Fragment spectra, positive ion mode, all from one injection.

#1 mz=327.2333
93.071 ... 20.2 <C7H9+>
95.087 ... 8.9 <C7H11+>
103.056 ... 7.3 <C8H7+>
105.071 ... 14.1 <C8H9+>
121.066 ... 100.0 <C8H9O+>
122.069 ... 16.4
123.119 ... 11.4
131.086 ... 12.1 <C10H11+>
133.069 ... 7.0
133.088 ... 6.5
135.050 ... 12.2
135.081 ... 12.2 <C9H11O+>
135.116 ... 34.1
147.082 ... 17.9
159.081 ... 11.9 <C11H11O+>
161.063 ... 21.0
161.093 ... 11.1
173.095 ... 20.2
175.148 ... 17.4 <C13H19+>
180.070 ... 7.3
189.163 ... 8.6
229.162 ... 6.6
230.166 ... 7.0
269.192 ... 41.9 <C19H25O+>
285.279 ... 9.9
308.273 ... 6.6
325.278 ... 11.1
327.235 ... 24.8 <C22H31O2+ precursor>
Result: C22H31O2+; most likely C22H30O2 as [M+H]+. No structure assigned. Estimated probability 0.79. It comes off at 4.5 min.
Chance of each structure for C22H30O2 [M+H]+: 0.15 CC(C=O)C1CCC2C3CCC4=CC(=O)C=CC4(C)C3CCC12C; 0.13 C=CCC1CC2=CC(=O)C=CC2(C)C2CCC3(C)C(O)CCC3C12; 0.06 CC(=CO)C1CCC2C3CCC4=CC(=O)C=CC4(C)C3CCC12C; 0.66 not listed

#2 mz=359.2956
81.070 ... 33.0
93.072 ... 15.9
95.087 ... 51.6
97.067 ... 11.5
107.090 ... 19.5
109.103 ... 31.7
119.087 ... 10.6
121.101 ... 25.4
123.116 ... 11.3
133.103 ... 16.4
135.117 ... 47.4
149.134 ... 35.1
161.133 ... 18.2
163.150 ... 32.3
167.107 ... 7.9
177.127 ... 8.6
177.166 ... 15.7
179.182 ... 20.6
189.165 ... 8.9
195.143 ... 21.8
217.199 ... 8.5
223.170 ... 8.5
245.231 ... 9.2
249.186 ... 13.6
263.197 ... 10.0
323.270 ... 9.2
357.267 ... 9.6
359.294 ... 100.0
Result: Low-mass fragments fit 163.150 C12H19+, 161.133 C12H17+, 149.134 C11H17+, 135.117 C10H15+, 133.103 C10H13+, 121.101 C9H13+, 119.087 C9H11+, 81.070 C6H9+. It comes off at 5.0 min.

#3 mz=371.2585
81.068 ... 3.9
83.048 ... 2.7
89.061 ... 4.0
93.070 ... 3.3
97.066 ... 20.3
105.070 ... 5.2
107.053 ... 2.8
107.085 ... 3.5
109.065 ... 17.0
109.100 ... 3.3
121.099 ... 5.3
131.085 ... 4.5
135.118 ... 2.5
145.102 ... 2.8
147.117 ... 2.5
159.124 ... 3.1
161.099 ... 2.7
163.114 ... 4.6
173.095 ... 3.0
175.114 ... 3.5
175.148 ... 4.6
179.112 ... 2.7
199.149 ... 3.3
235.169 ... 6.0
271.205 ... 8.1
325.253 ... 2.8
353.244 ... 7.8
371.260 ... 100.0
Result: Ion formula C24H35O3+; adduct and structure open. It comes off at 4.5 min.

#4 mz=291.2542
85.101 ... 34.8 <C6H13+>
89.062 ... 100.0
90.068 ... 5.2
95.085 ... 4.7
99.076 ... 4.1
99.116 ... 7.2
107.071 ... 5.8 <C4H11O3+>
116.991 ... 4.7
132.055 ... 6.1
133.087 ... 14.8
151.097 ... 88.1 <C6H15O4+>
152.081 ... 4.1
175.143 ... 5.5
189.071 ... 4.2
Result: C16H35O4+; most likely C16H34O4 as [M+H]+. No structure assigned. This scan alone may not settle the call. Estimated probability 0.92. It comes off at 4.3 min.
Chance of each structure for C16H34O4 [M+H]+: 0.39 2-[2-(2-decoxyethoxy)ethoxy]ethanol, CCCCCCCCCCOCCOCCOCCO; 0.61 not listed

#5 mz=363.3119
85.102 ... 18.3 <C6H13+>
89.060 ... 100.0
90.064 ... 5.7
99.118 ... 7.8 <C7H15+>
107.071 ... 10.6 <C4H11O3+>
133.087 ... 51.2
151.099 ... 4.6
169.196 ... 6.7 <C12H25+>
177.113 ... 7.5
195.123 ... 54.6
196.127 ... 5.9
257.250 ... 9.0
363.312 ... 24.1 <C20H43O5+ precursor>
Result: Tentatively 3,6,9,12-Tetraoxatetracosan-1-ol, CCCCCCCCCCCCOCCOCCOCCOCCO or a related isomer (C20H42O5, [M+H]+). Class: Organooxygen compounds. Estimated probability 0.58. It comes off at 5.1 min.
Chance of each structure for C20H42O5 [M+H]+: 0.41 3,6,9,12-Tetraoxatetracosan-1-ol, CCCCCCCCCCCCOCCOCCOCCOCCO; 0.59 not listed

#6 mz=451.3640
85.101 ... 20.3 <C6H13+>
89.060 ... 100.0
99.119 ... 6.1
113.135 ... 7.8
133.087 ... 77.2
134.091 ... 8.5
135.084 ... 4.1
169.195 ... 20.1
177.113 ... 30.2
195.126 ... 5.1
239.148 ... 4.3
257.245 ... 6.7
258.250 ... 4.8
283.176 ... 17.7 <C12H27O7+>
409.358 ... 4.2
451.363 ... 6.1 <C24H51O7+ precursor>
Result: Tentatively Hexaethylene glycol monododecyl ether, CCCCCCCCCCCCOCCOCCOCCOCCOCCOCCO or a related isomer (C24H50O7, [M+H]+). Class: Organooxygen compounds. Estimated probability 0.54. It comes off at 5.0 min.
Chance of each structure for C24H50O7 [M+H]+: 0.54 Hexaethylene glycol monododecyl ether, CCCCCCCCCCCCOCCOCCOCCOCCOCCOCCO; 0.46 not listed

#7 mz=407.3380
85.101 ... 18.3 <C6H13+>
89.061 ... 100.0
90.065 ... 9.1
99.118 ... 21.7 <C7H15+>
107.073 ... 9.1
113.098 ... 8.0
117.088 ... 7.8
123.044 ... 10.9 <C7H7O2+>
127.113 ... 8.1 <C8H15O+>
133.056 ... 8.9
133.086 ... 67.6
134.090 ... 12.1
135.119 ... 7.6
143.082 ... 8.0
151.098 ... 9.1 <C6H15O4+>
153.131 ... 7.8
154.121 ... 7.6
169.200 ... 22.3
177.114 ... 28.4
195.129 ... 17.1
239.152 ... 32.4
240.157 ... 10.3
248.233 ... 8.0
255.227 ... 8.3
332.233 ... 8.6
349.236 ... 13.7
391.324 ... 14.9
407.343 ... 25.9 <C22H47O6+ precursor>
Result: Tentatively Laureth-5, CCCCCCCCCCCCOCCOCCOCCOCCOCCO or a related isomer (C22H46O6, [M+H]+). Class: Organooxygen compounds. This scan alone may not settle the call. Estimated probability 0.69. It comes off at 5.1 min.
Chance of each structure for C22H46O6 [M+H]+: 0.69 Laureth-5, CCCCCCCCCCCCOCCOCCOCCOCCOCCO; 0.04 CCCCCCCCC(C)CCOCCOCCOCCOCCOCCO; 0.03 CCCCCCC(C)CCCCOCCOCCOCCOCCOCCO; 0.24 not listed

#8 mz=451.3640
83.086 ... 4.3 <C6H11+>
85.101 ... 19.0 <C6H13+>
89.061 ... 100.0
97.102 ... 4.4 <C7H13+>
99.118 ... 8.4 <C7H15+>
107.071 ... 5.3 <C4H11O3+>
133.087 ... 67.7
134.093 ... 8.1
151.078 ... 5.0
169.197 ... 8.0 <C12H25+>
177.114 ... 20.1
195.124 ... 5.1 <C8H19O5+>
213.223 ... 4.3 <C14H29O+>
239.153 ... 4.9
257.248 ... 6.8
283.176 ... 8.1 <C12H27O7+>
451.359 ... 8.6
Result: Tentatively Hexaethylene glycol monododecyl ether, CCCCCCCCCCCCOCCOCCOCCOCCOCCOCCO or a related isomer (C24H50O7, [M+H]+). Class: Organooxygen compounds. Estimated probability 0.55. It comes off at 5.0 min.
Chance of each structure for C24H50O7 [M+H]+: 0.55 Hexaethylene glycol monododecyl ether, CCCCCCCCCCCCOCCOCCOCCOCCOCCOCCO; 0.45 not listed

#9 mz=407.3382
85.103 ... 13.0
89.060 ... 100.0
99.118 ... 4.4 <C7H15+>
117.089 ... 4.5
133.087 ... 68.0
134.090 ... 4.0
151.099 ... 6.8
169.196 ... 13.8 <C12H25+>
177.110 ... 9.3
213.221 ... 8.9
239.149 ... 17.8
240.154 ... 4.8
257.252 ... 4.1
349.236 ... 4.2
407.333 ... 11.2
Result: Tentatively Laureth-5, CCCCCCCCCCCCOCCOCCOCCOCCOCCO or a related isomer (C22H46O6, [M+H]+). This scan alone may not settle the call. Estimated probability 0.53. It comes off at 5.0 min.
Chance of each structure for C22H46O6 [M+H]+: 0.34 Laureth-5, CCCCCCCCCCCCOCCOCCOCCOCCOCCO; 0.05 CCCCCCCCC(C)CCOCCOCCOCCOCCOCCO; 0.03 CCC(CC)CCCCCCCOCCOCCOCCOCCOCCO; 0.03 CCCC(C)CCCCCCCOCCOCCOCCOCCOCCO; 0.03 CCCCCCCCCC(C)COCCOCCOCCOCCOCCO; 0.52 not listed

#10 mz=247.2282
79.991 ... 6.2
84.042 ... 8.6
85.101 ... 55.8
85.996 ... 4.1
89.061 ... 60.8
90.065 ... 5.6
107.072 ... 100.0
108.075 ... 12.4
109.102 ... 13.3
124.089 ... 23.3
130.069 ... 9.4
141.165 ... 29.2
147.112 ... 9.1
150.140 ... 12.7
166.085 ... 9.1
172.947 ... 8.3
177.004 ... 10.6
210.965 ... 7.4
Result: Low-mass fragments fit 141.165 C10H21+, 89.061 C4H9O2+. Possible markers: 89.061 (polyethylene glycol unit). It comes off at 4.4 min.

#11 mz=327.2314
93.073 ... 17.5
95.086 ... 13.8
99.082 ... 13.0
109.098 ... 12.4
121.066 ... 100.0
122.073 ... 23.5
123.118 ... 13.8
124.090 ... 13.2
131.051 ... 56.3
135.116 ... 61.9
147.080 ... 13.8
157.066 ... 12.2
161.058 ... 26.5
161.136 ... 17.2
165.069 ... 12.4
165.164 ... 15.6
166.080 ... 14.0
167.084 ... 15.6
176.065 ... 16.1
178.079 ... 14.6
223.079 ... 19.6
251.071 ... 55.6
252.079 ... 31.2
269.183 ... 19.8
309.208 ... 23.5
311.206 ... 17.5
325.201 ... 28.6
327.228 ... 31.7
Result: Tentative composition C22H31O2+. This scan alone may not settle the call. It comes off at 4.4 min.

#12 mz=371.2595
79.054 ... 3.9 <C6H7+>
81.070 ... 9.9 <C6H9+>
83.053 ... 4.8
95.086 ... 8.2 <C7H11+>
97.066 ... 26.1 <C6H9O+>
105.071 ... 5.6 <C8H9+>
107.086 ... 3.9 <C8H11+>
109.065 ... 38.5 <C7H9O+>
117.070 ... 3.6 <C9H9+>
119.087 ... 7.3 <C9H11+>
121.102 ... 8.2 <C9H13+>
133.100 ... 7.6
135.119 ... 3.7
145.104 ... 3.4
147.117 ... 3.3 <C11H15+>
149.099 ... 3.6
161.095 ... 3.2
163.113 ... 5.1 <C11H15O+>
169.097 ... 3.0
211.149 ... 3.7 <C16H19+>
235.167 ... 3.7
253.199 ... 4.5
271.206 ... 7.8 <C19H27O+>
325.249 ... 6.6
335.241 ... 5.2
353.247 ... 6.9
354.260 ... 4.3
371.260 ... 100.0 <C24H35O3+ precursor>
Result: Tentatively CC(C=CC(=O)O)C1CCC2C3CCC4=CC(=O)CCC4(C)C3CCC12C or a related isomer (C24H34O3, [M+H]+). Class: Steroids and steroid derivatives. Estimated probability 0.50. It comes off at 4.5 min.
Chance of each structure for C24H34O3 [M+H]+: 0.40 CC(C=CC(=O)O)C1CCC2C3CCC4=CC(=O)CCC4(C)C3CCC12C; 0.05 CC1CCC2(C)C(CCC23CCC(=O)O3)C12CCC1=CC(=O)CCC1(C)C2; 0.03 CC1C2C3CCC4=CC(=O)CCC4(C)C3CCC2(C)C2(CCC(=O)O2)C1C; 0.52 not listed

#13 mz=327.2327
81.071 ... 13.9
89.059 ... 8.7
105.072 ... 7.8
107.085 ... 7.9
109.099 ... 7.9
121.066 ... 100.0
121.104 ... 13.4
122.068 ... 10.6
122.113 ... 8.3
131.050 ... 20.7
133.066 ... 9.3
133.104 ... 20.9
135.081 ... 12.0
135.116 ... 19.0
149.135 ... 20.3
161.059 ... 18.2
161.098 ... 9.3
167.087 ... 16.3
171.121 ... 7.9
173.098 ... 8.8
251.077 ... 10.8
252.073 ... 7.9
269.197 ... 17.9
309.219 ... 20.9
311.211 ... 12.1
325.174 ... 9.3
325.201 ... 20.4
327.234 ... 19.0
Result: C22H31O2+; most likely C22H30O2 as [M+H]+. No structure assigned. It comes off at 4.5 min.

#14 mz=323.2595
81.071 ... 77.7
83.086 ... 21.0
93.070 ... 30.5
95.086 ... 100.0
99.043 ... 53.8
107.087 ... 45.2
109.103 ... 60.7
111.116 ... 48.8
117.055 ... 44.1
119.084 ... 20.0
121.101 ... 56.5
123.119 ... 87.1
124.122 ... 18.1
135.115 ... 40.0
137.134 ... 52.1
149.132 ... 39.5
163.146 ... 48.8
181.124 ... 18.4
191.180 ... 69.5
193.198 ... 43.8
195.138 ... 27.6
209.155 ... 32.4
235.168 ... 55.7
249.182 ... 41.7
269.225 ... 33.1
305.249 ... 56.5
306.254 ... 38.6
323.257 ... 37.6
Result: Ion formula C20H35O3+; adduct and structure open. This scan alone may not settle the call. It comes off at 5.0 min.

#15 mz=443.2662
79.056 ... 6.2
81.072 ... 5.1
91.056 ... 18.0
93.069 ... 4.9
95.086 ... 11.2 <C7H11+>
105.070 ... 9.5 <C8H9+>
117.092 ... 4.6 <C6H13O2+>
119.086 ... 19.4 <C9H11+>
133.101 ... 14.8 <C10H13+>
147.118 ... 22.7 <C11H15+>
161.135 ... 13.0
203.181 ... 100.0 <C15H23+>
204.184 ... 7.6
205.196 ... 6.1 <C15H25+>
321.244 ... 4.6 <C20H33O3+>
441.289 ... 8.0
Result: Tentative composition C23H39O8+. Estimated probability 0.56. It comes off at 4.4 min.
Chance of each structure for C23H38O8 [M+H]+: 0.11 Cochliobolin E, CC(=O)OCC1C2C(COC3OC(CO)C(O)C(O)C3O)=C(C)C1(C)CCC2C(C)C; 0.89 not listed

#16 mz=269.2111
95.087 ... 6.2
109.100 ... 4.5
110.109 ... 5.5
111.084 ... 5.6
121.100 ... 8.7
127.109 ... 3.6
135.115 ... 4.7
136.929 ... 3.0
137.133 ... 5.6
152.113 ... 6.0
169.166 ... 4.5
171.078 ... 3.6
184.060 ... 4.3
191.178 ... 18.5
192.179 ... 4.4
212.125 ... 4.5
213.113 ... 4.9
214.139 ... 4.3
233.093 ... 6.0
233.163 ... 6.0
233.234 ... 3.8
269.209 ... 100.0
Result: Mass differences fit HCl to 233.234. Low-mass fragments fit 137.133 C10H17+. It comes off at 4.4 min.

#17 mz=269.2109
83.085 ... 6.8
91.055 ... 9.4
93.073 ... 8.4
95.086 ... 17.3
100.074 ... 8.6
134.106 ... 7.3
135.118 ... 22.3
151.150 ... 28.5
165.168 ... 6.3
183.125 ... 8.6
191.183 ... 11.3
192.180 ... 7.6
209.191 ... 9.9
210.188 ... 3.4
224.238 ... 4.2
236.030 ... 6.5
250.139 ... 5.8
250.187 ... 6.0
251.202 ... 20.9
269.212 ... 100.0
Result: Tentative composition C16H29O3+. This scan alone may not settle the call. It comes off at 4.4 min.

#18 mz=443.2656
89.061 ... 5.5 <C4H9O2+>
91.056 ... 7.1
93.072 ... 4.4
95.087 ... 5.3 <C7H11+>
105.070 ... 12.3 <C8H9+>
107.089 ... 5.3
119.086 ... 9.6 <C9H11+>
133.102 ... 11.7 <C10H13+>
147.118 ... 17.1 <C11H15+>
161.132 ... 5.9
203.180 ... 100.0 <C15H23+>
204.186 ... 9.7
441.281 ... 10.5
443.265 ... 8.6 <C23H39O8+ precursor>
Result: Tentative composition C23H39O8+. Estimated probability 0.56. It comes off at 4.4 min.
Chance of each structure for C23H38O8 [M+H]+: 0.11 Cochliobolin E, CC(=O)OCC1C2C(COC3OC(CO)C(O)C(O)C3O)=C(C)C1(C)CCC2C(C)C; 0.89 not listed

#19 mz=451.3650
85.102 ... 11.2 <C6H13+>
89.060 ... 100.0
99.117 ... 5.6 <C7H15+>
107.072 ... 5.6 <C4H11O3+>
127.152 ... 5.2
133.087 ... 75.3
169.196 ... 9.1 <C12H25+>
177.112 ... 14.7
195.123 ... 5.7
213.224 ... 8.5 <C14H29O+>
239.149 ... 5.8
257.249 ... 9.7 <C16H33O2+>
283.177 ... 18.0 <C12H27O7+>
451.366 ... 12.4 <C24H51O7+ precursor>
Result: Tentatively Hexaethylene glycol monododecyl ether, CCCCCCCCCCCCOCCOCCOCCOCCOCCOCCO or a related isomer (C24H50O7, [M+H]+). Class: Organooxygen compounds. Estimated probability 0.55. It comes off at 5.0 min.
Chance of each structure for C24H50O7 [M+H]+: 0.55 Hexaethylene glycol monododecyl ether, CCCCCCCCCCCCOCCOCCOCCOCCOCCOCCO; 0.45 not listed

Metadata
Sample origin: Homo sapiens
Instrument: maXis
Method: RP C18 LC-MS/MS positive, maXis qTOF
Material: feces (swab extract)
Extract: 90% ethanol
Study: AMG 500 antibiotics 09222016
Accession: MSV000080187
